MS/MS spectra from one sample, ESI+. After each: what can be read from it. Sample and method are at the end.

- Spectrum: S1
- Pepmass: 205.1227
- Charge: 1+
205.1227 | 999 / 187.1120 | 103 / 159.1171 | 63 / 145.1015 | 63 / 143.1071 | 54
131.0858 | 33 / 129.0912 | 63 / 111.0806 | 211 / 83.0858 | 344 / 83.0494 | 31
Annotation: Mass differences fit H2O to 187.1120, CH2O2 to 159.1171, C2H4O2 to 145.1015. The ion is C13H17O2+. A better scan would help confirm this. Estimated probability 0.95. RT 359 s.

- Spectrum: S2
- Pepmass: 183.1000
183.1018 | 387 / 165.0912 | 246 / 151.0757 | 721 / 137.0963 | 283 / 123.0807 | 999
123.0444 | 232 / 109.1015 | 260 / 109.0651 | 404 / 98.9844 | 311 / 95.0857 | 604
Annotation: By mass alone: 165.0912 C10H13O2+, 151.0757 C9H11O2+, 137.0963 C9H13O+, 123.0807 C8H11O+, 123.0444 C7H7O2+, 109.1015 C8H13+, 109.0651 C7H9O+, 95.0857 C7H11+. RT 359 s.

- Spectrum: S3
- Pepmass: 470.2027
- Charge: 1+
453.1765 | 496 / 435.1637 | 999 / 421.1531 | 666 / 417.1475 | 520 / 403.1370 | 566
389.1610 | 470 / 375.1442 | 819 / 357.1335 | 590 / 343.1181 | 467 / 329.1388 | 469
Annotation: Mass differences fit NH3 to 453.1765. The ion is C22H32NO10+. Estimated probability 1.00. RT 361 s.

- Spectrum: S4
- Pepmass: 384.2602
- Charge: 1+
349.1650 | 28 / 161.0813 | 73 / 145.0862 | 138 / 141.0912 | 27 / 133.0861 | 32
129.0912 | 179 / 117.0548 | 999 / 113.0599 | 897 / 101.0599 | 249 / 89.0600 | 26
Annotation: C17H38NO8+; most likely C17H34O8 as [M+NH4]+. No structure assigned. A better scan would help confirm this. Estimated probability 0.82. RT 363 s.

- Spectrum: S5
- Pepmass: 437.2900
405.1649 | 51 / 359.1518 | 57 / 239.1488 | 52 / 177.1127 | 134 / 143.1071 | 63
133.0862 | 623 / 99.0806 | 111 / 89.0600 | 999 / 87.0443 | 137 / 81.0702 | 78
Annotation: Tentative composition C25H41O6+. Estimated probability 0.66. RT 363 s.

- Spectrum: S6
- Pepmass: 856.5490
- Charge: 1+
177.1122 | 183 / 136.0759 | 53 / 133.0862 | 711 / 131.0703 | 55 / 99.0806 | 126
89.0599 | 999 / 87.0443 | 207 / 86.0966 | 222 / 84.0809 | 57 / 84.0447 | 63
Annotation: Assigned ions: 133.0862 C6H13O3+, 89.0599 C4H9O2+, 87.0443 C4H7O2+. Tentative composition C38H82NO19+. Likely class: Organooxygen compounds. Estimated probability 0.66. RT 364 s.

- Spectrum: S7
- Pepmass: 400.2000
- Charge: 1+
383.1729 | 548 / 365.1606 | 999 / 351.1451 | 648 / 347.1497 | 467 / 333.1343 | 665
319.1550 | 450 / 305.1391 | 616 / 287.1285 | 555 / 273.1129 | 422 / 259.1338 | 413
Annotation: Mass differences fit NH3 to 383.1729. RT 368 s.

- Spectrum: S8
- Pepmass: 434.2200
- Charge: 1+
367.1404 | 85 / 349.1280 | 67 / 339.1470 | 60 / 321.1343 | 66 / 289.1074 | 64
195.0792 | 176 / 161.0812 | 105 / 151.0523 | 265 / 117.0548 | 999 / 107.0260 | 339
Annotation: By mass alone: 161.0812 C7H13O4+, 117.0548 C5H9O3+. RT 368 s.

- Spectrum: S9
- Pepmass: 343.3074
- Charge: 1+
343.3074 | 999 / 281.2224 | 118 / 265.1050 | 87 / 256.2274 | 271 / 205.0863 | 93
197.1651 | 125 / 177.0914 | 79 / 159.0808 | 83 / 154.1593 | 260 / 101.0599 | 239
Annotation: By mass alone: 154.1593 C10H20N+, 101.0599 C5H9O2+. RT 369 s.

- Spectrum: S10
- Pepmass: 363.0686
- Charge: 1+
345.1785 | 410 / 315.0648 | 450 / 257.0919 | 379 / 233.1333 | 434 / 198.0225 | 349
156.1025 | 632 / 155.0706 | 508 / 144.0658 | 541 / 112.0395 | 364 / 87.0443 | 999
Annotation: Mass differences fit CH4S to 315.0648. Tentative composition C13H19N2O6S2+. A better scan would help confirm this. RT 370 s.

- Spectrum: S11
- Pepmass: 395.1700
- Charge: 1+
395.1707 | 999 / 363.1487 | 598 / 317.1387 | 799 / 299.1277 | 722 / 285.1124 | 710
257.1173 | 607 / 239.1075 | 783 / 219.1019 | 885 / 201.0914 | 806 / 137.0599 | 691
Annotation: C20H27O8+; most likely C20H26O8 as [M+H]+. No structure assigned. Estimated probability 0.83. RT 371 s.

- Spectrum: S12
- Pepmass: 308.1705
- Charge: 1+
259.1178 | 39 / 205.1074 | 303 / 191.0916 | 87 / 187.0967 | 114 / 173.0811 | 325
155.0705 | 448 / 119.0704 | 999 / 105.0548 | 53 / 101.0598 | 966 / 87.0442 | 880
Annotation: [M+NH4]+ of C13H22O7; best candidate, uncertain: COC(=O)CC(C)OC(=O)CC(C)OC(=O)CC(C)O. Likely class: Carboxylic acids and derivatives. Estimated probability 0.51. RT 372 s.
Candidates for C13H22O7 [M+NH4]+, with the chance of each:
  COC(=O)CC(C)OC(=O)CC(C)OC(=O)CC(C)O 0.51
  none of these 0.49

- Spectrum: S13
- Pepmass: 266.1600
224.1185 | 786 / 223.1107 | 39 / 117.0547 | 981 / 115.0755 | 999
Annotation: By mass alone: 117.0547 C5H9O3+, 115.0755 C6H11O2+. RT 374 s.

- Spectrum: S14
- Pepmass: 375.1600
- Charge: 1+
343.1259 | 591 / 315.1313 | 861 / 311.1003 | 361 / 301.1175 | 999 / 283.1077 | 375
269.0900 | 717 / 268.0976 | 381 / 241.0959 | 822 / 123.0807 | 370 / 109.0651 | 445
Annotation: By mass alone: 123.0807 C8H11O+, 109.0651 C7H9O+. RT 374 s.

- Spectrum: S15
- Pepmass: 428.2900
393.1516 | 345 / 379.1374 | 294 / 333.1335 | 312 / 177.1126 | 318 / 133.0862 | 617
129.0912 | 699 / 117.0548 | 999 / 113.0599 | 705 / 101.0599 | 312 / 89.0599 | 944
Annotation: By mass alone: 133.0862 C6H13O3+, 129.0912 C7H13O2+, 117.0548 C5H9O3+, 113.0599 C6H9O2+, 101.0599 C5H9O2+, 89.0599 C4H9O2+. Commonly read as 133.0862 (polyethylene glycol unit), 89.0599 (polyethylene glycol unit), though other structures fit. RT 375 s.

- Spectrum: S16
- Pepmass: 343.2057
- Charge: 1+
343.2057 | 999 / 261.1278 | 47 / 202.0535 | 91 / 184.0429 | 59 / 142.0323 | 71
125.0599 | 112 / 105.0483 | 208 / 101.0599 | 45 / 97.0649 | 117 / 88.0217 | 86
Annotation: Fragments: 125.0599 C7H9O2+, 105.0483 C3H9N2S+, 97.0649 C6H9O+. Tentative composition C17H31N2O3S+. Estimated probability 0.64. RT 377 s.

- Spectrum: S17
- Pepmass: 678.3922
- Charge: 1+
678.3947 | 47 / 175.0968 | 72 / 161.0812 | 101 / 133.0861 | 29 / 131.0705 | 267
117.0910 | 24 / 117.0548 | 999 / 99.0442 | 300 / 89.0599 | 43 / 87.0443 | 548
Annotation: Fragments: 117.0548 C5H9O3+, 99.0442 C5H7O2+, 87.0443 C4H7O2+. Tentatively COC(=O)CCOCCOCCOCCOCCOCCOCCOCCOCCOCCOCCOCCOCC(=O)OC or a related isomer (C29H56O16, [M+NH4]+). Estimated probability 0.50. RT 378 s.
Candidates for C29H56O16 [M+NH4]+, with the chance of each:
  COC(=O)CCOCCOCCOCCOCCOCCOCCOCCOCCOCCOCCOCCOCC(=O)OC 0.37
  COC(=O)CCOCCOCCOCCOCCOCCOCCOCCOCCOCCOCCOCCOCCC(=O)O 0.25
  CC(=O)OCCOCCOCCOCCOCCOCCOCCOCCOCCOCCOCCOCCOCCC(=O)O 0.07
  COC(=O)COCCOCCOCCOCCOCCOCCOCCOCCOCCOCCOCCOCCOC(C)=O 0.04
  none of these 0.27

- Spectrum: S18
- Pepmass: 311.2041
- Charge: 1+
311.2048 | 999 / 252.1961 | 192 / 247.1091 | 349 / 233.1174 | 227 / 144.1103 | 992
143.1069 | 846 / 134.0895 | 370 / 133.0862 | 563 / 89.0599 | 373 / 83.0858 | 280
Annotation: By mass alone: 143.1069 C8H15O2+, 89.0599 C4H9O2+, 83.0858 C6H11+. Commonly read as 89.0599 (polyethylene glycol unit), though other structures fit. RT 380 s.

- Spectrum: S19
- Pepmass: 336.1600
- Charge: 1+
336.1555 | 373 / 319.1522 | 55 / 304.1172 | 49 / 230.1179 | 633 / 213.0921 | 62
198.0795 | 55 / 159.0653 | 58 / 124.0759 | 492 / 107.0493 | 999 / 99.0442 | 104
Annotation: Tentatively 2-[[bis[(2-hydroxyphenyl)methyl]amino]methyl]phenol, Oc1ccccc1CN(Cc1ccccc1O)Cc1ccccc1O or a related isomer (C21H21NO3, [M+H]+). Estimated probability 0.51. RT 381 s.
Candidates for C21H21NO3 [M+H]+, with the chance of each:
  2-[[bis[(2-hydroxyphenyl)methyl]amino]methyl]phenol, Oc1ccccc1CN(Cc1ccccc1O)Cc1ccccc1O 0.28
  none of these 0.72

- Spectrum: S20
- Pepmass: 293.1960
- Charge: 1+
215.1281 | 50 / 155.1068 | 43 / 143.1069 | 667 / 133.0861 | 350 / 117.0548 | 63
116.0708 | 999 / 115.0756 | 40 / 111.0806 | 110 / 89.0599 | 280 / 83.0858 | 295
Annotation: Main product ions: 143.1069 C8H15O2+, 133.0861 C6H13O3+, 117.0548 C5H9O3+, 111.0806 C7H11O+, 89.0599 C4H9O2+, 83.0858 C6H11+. C14H29O6+; most likely C14H28O6 as [M+H]+. No structure assigned. Estimated probability 0.90. RT 381 s.
Candidates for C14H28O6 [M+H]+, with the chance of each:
  COC(=O)CCCCCCOCCOCCOCCO (in silico) 0.10
  none of these 0.90

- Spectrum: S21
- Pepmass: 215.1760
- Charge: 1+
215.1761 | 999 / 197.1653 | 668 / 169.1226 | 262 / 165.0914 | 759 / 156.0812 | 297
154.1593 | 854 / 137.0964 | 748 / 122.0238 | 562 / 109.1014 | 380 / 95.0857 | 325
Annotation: Mass differences fit H2O to 197.1653. Peaks explained: 197.1653 C11H21N2O+, 154.1593 C10H20N+, 137.0964 C9H13O+, 109.1014 C8H13+. C11H23N2O2+; most likely C11H22N2O2 as [M+H]+. No structure assigned. Estimated probability 0.80. RT 383 s.

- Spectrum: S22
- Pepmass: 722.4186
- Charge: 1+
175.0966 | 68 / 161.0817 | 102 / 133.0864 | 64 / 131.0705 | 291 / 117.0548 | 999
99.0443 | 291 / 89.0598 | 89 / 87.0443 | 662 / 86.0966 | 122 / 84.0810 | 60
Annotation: Main product ions: 117.0548 C5H9O3+, 87.0443 C4H7O2+. Tentatively COC(=O)CCOCCOCCOCCOCCOCCOCCOCCOCCOCCOCCOCCOCCOCC(=O)OC or a related isomer (C31H60O17, [M+NH4]+). Estimated probability 0.50. RT 385 s.
Candidates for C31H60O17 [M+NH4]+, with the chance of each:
  COC(=O)CCOCCOCCOCCOCCOCCOCCOCCOCCOCCOCCOCCOCCOCC(=O)OC 0.28
  COC(=O)CCOCCOCCOCCOCCOCCOCCOCCOCCOCCOCCOCCOCCOCCC(=O)O 0.22
  none of these 0.50

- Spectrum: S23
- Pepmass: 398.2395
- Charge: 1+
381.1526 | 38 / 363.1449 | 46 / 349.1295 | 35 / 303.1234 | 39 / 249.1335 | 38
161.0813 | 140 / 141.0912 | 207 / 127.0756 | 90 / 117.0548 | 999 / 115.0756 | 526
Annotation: C17H36NO9+; most likely C17H32O9 as [M+NH4]+. No structure assigned. Estimated probability 0.89. RT 385 s.
Candidates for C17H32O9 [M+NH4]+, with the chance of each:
  C=COCCOCCOCCOCCOCCOCCOCC(=O)OC 0.44
  C=COCCOCCOCCOCCOCCOCCOCCC(=O)O 0.05
  CCCC(=O)OCCOCCOCCOCCOCCOCC(=O)OC 0.03
  none of these 0.48

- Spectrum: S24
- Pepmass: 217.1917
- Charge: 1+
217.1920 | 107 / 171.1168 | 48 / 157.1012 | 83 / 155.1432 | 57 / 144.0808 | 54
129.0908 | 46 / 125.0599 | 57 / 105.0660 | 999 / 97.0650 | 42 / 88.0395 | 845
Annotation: C11H25N2O2+; most likely C11H24N2O2 as [M+H]+. No structure assigned. A better scan would help confirm this. Estimated probability 0.83. RT 387 s.

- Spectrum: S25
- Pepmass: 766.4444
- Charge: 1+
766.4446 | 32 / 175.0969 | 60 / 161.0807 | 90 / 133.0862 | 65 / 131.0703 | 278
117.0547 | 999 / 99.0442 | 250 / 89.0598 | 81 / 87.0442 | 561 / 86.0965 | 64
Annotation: By mass alone: 133.0862 C6H13O3+, 131.0703 C6H11O3+, 117.0547 C5H9O3+, 99.0442 C5H7O2+, 89.0598 C4H9O2+, 87.0442 C4H7O2+, 86.0965 C5H12N+. RT 389 s.

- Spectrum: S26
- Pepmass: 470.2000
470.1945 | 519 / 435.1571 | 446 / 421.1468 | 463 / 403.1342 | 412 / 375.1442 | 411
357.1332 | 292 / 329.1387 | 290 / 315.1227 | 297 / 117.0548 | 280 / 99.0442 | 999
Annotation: By mass alone: 117.0548 C5H9O3+, 99.0442 C5H7O2+. RT 391 s.

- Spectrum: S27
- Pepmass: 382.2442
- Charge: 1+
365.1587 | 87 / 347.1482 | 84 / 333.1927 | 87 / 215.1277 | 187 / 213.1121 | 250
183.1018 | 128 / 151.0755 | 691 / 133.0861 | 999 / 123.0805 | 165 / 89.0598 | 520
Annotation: Tentative composition C17H36NO8+. Another ion of the same compound would help confirm this. Estimated probability 0.82. RT 391 s.

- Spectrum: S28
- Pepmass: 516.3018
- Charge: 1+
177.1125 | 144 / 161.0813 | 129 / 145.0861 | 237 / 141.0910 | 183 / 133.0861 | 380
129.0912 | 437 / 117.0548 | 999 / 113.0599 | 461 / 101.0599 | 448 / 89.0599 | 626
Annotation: Tentative composition C22H46NO12+. This spectrum alone may not be enough to confirm it. Estimated probability 0.71. RT 391 s.

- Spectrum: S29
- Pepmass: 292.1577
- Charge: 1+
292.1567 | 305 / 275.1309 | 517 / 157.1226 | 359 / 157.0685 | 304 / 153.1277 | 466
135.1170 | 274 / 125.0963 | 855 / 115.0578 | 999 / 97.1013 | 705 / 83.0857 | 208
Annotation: Mass differences fit NH3 to 275.1309. The ion is C13H26NO4S+. A better scan would help confirm this. Estimated probability 0.96. RT 394 s.

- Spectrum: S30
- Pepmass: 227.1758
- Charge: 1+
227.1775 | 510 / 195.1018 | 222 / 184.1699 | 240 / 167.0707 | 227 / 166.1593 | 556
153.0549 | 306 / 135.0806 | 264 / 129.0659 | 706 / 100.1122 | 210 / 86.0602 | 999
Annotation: Mass differences fit HNCO to 184.1699. Tentative formulas, best first: C12H23N2O2+ (score 0.84, explains 69%). Under C12H23N2O2+: fragments: 166.1593 C11H20N+, 135.0806 C9H11O+, 129.0659 C5H9N2O2+, 86.0602 C4H8NO+. RT 396 s.

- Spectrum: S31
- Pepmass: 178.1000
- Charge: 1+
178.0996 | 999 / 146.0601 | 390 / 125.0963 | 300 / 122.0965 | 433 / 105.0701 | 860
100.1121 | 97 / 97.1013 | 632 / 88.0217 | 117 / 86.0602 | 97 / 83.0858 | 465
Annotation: Tentative composition C8H17ClNO+. A better scan would help confirm this. RT 396 s.

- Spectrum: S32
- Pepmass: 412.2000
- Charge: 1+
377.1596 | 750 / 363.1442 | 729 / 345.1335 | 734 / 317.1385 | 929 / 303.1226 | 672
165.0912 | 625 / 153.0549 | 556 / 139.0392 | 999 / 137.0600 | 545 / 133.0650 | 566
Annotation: By mass alone: 165.0912 C10H13O2+, 153.0549 C8H9O3+, 139.0392 C7H7O3+, 137.0600 C8H9O2+. RT 396 s.

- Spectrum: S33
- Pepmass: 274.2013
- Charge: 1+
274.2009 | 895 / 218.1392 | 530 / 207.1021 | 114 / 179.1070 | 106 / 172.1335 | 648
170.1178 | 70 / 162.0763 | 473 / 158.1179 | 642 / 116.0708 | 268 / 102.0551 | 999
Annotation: Mass differences fit C4H8 to 218.1392. Fragments: 172.1335 C9H18NO2+, 158.1179 C8H16NO2+, 102.0551 C4H8NO2+. Tentative composition C14H28NO4+. Estimated probability 0.52. RT 397 s.

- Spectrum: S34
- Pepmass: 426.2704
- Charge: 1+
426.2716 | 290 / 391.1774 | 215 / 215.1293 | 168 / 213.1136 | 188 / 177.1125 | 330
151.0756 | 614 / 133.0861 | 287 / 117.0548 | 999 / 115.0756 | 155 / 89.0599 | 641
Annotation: Tentative composition C19H40NO9+. Another ion of the same compound would help confirm this. Estimated probability 0.67. RT 402 s.

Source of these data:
Source given for the study: environmental samples
Mass spectrometer: Q Exactive
Run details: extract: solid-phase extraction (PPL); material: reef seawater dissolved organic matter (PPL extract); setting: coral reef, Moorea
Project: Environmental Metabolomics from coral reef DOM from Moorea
